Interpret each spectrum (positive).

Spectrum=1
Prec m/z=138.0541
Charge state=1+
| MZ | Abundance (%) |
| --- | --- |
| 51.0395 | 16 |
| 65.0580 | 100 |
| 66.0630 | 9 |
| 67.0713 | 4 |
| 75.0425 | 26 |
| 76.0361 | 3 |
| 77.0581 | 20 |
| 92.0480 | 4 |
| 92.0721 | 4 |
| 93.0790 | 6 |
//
Tentative composition C7H8NO2+. Some main peaks are unassigned, so the spectrum may be mixed. Elutes at 0.8 min.

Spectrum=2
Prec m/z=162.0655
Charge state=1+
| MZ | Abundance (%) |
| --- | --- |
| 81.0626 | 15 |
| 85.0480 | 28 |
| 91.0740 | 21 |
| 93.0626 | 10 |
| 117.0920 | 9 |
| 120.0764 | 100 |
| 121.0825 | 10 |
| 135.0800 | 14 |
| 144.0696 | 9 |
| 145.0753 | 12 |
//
Ion formula C8H8N3O+; adduct and structure open. This scan alone may not settle the call. Some main peaks are unassigned, so the spectrum may be mixed. Elutes at 0.9 min.

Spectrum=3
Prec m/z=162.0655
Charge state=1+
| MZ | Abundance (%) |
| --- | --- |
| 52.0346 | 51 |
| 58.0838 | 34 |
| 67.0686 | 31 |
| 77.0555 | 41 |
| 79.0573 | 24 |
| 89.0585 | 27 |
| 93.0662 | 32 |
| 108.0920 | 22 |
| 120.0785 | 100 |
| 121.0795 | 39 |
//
Ion formula C8H8N3O+; adduct and structure open. This scan alone may not settle the call. Some main peaks are unassigned, so the spectrum may be mixed. Elutes at 0.9 min.

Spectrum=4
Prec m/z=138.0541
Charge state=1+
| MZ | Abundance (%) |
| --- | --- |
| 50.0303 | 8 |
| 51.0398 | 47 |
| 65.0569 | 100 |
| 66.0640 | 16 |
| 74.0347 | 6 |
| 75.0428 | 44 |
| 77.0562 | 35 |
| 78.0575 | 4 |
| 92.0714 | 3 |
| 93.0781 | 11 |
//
Tentative composition C7H8NO2+. Some main peaks are unassigned, so the spectrum may be mixed. Elutes at 0.9 min.

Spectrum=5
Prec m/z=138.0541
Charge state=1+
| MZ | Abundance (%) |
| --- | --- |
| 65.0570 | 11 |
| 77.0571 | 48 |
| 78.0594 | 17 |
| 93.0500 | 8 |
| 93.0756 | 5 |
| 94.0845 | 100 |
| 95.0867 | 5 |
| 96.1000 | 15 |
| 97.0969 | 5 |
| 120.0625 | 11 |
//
Tentative composition C7H8NO2+. Elutes at 0.9 min.

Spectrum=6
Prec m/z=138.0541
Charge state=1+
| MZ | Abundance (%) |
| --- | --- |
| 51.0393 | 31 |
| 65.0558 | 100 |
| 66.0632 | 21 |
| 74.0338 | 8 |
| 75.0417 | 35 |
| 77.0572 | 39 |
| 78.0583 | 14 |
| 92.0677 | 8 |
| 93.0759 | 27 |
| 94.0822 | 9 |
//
Tentative composition C7H8NO2+. Some main peaks are unassigned, so the spectrum may be mixed. Elutes at 0.9 min.

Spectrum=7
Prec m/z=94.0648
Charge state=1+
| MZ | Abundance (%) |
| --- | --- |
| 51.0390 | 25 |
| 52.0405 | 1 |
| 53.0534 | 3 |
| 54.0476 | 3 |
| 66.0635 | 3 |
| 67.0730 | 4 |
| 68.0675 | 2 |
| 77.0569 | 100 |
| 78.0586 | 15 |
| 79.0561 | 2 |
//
Ion formula C6H8N+; adduct and structure open. Some main peaks are unassigned, so the spectrum may be mixed. Elutes at 0.9 min.

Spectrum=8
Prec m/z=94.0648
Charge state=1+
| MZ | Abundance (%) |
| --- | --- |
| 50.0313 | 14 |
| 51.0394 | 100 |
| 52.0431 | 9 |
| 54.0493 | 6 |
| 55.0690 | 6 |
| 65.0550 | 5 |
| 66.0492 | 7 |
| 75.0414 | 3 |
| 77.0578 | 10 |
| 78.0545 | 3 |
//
Ion formula C6H8N+; adduct and structure open. Some main peaks are unassigned, so the spectrum may be mixed. Elutes at 0.9 min.

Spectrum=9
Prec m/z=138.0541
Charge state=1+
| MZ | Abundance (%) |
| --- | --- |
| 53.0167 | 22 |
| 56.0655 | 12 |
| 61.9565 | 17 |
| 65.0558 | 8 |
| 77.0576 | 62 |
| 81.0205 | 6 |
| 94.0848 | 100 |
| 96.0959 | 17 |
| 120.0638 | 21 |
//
Tentative composition C7H8NO2+. Elutes at 0.9 min.

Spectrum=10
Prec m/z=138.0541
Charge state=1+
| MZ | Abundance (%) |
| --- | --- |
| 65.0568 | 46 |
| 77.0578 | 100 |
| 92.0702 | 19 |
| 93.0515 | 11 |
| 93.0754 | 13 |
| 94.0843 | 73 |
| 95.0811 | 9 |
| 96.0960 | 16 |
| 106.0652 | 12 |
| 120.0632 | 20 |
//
Tentative composition C7H8NO2+. This scan alone may not settle the call. Some main peaks are unassigned, so the spectrum may be mixed. Elutes at 0.9 min.

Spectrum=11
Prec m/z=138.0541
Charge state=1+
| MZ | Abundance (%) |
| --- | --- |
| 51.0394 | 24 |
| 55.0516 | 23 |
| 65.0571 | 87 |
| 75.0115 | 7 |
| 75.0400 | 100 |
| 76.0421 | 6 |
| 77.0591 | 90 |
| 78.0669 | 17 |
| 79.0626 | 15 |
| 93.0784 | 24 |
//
Tentative composition C7H8NO2+. Some main peaks are unassigned, so the spectrum may be mixed. Elutes at 0.9 min.

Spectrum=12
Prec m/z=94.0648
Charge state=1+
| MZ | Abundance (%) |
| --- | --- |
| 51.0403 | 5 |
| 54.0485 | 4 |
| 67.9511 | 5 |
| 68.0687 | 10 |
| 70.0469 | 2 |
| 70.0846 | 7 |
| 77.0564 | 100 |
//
Tentative composition C6H8N+. Elutes at 0.9 min.

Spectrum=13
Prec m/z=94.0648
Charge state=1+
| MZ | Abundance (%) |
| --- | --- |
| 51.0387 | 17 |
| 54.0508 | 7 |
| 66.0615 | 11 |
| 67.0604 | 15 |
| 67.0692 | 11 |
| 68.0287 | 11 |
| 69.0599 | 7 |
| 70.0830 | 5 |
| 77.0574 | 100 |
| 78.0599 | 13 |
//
Ion formula C6H8N+; adduct and structure open. Some main peaks are unassigned, so the spectrum may be mixed. Elutes at 0.9 min.

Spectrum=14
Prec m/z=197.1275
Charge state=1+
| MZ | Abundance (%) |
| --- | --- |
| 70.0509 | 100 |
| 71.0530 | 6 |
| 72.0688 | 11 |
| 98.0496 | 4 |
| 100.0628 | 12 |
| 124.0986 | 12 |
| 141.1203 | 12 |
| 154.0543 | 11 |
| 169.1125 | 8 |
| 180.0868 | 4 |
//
Ion formula C10H17N2O2+; adduct and structure open. This scan alone may not settle the call. Confidence 0.98. Elutes at 1.0 min.

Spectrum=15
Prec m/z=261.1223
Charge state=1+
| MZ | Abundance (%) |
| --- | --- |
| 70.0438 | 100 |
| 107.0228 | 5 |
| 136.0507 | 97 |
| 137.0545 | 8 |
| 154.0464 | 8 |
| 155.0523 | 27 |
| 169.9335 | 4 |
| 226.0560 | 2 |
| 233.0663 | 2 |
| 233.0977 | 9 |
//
Ion formula C14H17N2O3+; adduct and structure open. This scan alone may not settle the call. Elutes at 1.0 min.

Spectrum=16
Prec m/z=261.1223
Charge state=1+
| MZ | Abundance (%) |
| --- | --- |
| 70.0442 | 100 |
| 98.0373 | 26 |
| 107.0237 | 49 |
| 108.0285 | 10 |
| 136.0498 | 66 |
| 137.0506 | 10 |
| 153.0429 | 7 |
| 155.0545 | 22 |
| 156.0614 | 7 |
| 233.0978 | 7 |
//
Ion formula C14H17N2O3+; adduct and structure open. This scan alone may not settle the call. Some main peaks are unassigned, so the spectrum may be mixed. Elutes at 1.0 min.

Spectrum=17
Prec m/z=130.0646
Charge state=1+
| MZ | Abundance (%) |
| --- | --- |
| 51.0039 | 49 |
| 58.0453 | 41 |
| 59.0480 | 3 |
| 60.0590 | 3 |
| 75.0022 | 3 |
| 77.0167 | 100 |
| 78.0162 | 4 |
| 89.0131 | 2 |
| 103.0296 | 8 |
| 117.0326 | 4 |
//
Ion formula C9H8N+; adduct and structure open. This scan alone may not settle the call. Some main peaks are unassigned, so the spectrum may be mixed. Elutes at 1.0 min.

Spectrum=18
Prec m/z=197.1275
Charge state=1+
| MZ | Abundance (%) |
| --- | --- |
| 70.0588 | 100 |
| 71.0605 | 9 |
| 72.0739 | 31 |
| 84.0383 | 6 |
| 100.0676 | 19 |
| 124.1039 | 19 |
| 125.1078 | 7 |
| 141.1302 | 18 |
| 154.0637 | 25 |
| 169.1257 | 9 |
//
Ion formula C10H17N2O2+; adduct and structure open. This scan alone may not settle the call. Some main peaks are unassigned, so the spectrum may be mixed. Elutes at 1.0 min.

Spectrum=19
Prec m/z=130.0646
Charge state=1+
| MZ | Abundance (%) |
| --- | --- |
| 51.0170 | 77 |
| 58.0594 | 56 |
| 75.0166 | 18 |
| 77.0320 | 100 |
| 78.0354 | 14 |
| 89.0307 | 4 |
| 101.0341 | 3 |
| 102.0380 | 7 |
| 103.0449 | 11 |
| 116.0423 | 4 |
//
Ion formula C9H8N+; adduct and structure open. This scan alone may not settle the call. Some main peaks are unassigned, so the spectrum may be mixed. Elutes at 1.0 min.

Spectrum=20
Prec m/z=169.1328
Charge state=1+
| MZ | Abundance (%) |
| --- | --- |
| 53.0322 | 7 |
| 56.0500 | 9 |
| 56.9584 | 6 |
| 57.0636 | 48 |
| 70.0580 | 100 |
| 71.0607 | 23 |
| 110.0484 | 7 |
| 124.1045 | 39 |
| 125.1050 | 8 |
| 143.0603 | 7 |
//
Tentative composition C9H17N2O+. This scan alone may not settle the call. Some main peaks are unassigned, so the spectrum may be mixed. Elutes at 1.0 min.

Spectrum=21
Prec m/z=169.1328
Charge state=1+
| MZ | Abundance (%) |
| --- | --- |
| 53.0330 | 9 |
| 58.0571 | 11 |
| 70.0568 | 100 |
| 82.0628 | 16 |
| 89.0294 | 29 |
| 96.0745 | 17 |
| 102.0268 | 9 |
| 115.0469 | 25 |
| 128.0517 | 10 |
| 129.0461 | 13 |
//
Tentative composition C9H17N2O+. This scan alone may not settle the call. Some main peaks are unassigned, so the spectrum may be mixed. Elutes at 1.0 min.

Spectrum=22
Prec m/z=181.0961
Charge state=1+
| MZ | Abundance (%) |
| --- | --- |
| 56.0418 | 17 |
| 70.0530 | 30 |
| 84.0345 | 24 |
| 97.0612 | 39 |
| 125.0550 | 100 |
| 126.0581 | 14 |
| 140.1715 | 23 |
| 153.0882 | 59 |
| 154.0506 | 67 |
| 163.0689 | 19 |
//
Ion formula C9H13N2O2+; adduct and structure open. This scan alone may not settle the call. Elutes at 1.0 min.

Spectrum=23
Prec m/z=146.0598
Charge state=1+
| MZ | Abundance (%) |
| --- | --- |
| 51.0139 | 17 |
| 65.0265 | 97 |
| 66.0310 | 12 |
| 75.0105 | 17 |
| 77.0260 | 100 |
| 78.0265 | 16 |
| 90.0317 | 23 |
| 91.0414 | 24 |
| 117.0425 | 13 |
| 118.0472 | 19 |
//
Tentative composition C9H8NO+. This scan alone may not settle the call. Confidence 0.85. Elutes at 1.1 min.

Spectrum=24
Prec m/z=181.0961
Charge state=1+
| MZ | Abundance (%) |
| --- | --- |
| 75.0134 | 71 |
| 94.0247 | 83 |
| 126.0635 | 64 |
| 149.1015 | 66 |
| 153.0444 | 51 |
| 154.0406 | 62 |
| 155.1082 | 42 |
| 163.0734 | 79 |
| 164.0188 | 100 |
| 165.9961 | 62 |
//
Ion formula C9H13N2O2+; adduct and structure open. This scan alone may not settle the call. Elutes at 1.1 min.

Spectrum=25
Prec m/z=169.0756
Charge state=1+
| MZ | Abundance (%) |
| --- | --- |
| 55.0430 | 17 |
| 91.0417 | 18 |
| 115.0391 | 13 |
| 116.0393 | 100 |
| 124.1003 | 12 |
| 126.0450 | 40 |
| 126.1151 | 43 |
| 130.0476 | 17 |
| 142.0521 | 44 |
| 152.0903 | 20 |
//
Ion formula C11H9N2+; adduct and structure open. This scan alone may not settle the call. Elutes at 1.1 min.

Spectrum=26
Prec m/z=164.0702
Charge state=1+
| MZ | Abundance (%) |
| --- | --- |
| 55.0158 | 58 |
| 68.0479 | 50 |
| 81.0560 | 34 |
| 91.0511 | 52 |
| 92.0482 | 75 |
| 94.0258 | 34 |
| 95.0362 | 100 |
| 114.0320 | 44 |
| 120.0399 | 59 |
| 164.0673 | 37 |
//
Tentative composition C9H10NO2+. Some main peaks are unassigned, so the spectrum may be mixed. Elutes at 1.1 min.

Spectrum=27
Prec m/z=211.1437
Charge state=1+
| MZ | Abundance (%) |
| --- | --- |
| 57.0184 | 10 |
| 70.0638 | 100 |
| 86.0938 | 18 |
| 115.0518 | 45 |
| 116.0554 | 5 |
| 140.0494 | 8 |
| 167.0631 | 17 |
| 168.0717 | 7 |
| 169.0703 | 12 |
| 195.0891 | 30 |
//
Likely formula C11H18N2O2 ([M+H]+, ion C11H19N2O2+). Some main peaks are unassigned, so the spectrum may be mixed. Elutes at 1.1 min.

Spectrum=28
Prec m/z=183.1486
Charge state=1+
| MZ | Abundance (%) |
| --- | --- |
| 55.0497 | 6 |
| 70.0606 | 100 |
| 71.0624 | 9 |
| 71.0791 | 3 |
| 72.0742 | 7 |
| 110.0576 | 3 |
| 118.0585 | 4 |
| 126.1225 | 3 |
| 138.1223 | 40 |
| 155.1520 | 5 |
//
Ion formula C10H19N2O+; adduct and structure open. This scan alone may not settle the call. Some main peaks are unassigned, so the spectrum may be mixed. Elutes at 1.2 min.

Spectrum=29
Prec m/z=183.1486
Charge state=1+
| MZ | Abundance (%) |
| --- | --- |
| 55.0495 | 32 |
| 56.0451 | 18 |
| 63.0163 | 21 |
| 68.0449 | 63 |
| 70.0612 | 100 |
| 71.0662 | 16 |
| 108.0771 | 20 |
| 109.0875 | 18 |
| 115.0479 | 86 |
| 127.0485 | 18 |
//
Tentative composition C10H19N2O+. This scan alone may not settle the call. Some main peaks are unassigned, so the spectrum may be mixed. Elutes at 1.2 min.

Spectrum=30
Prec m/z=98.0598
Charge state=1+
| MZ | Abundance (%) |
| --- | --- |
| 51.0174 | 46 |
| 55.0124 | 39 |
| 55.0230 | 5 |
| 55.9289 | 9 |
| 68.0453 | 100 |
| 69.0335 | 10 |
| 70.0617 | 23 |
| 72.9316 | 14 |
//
Tentative composition C5H8NO+. Elutes at 1.2 min.

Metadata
Species: Antarctic bacteria
MS platform: Agilent QTOF
Preparation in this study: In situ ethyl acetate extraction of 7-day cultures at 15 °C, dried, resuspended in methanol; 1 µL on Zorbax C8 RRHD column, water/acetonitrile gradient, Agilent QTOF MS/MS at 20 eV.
Medium: YES
Treatment: untreated control
Study: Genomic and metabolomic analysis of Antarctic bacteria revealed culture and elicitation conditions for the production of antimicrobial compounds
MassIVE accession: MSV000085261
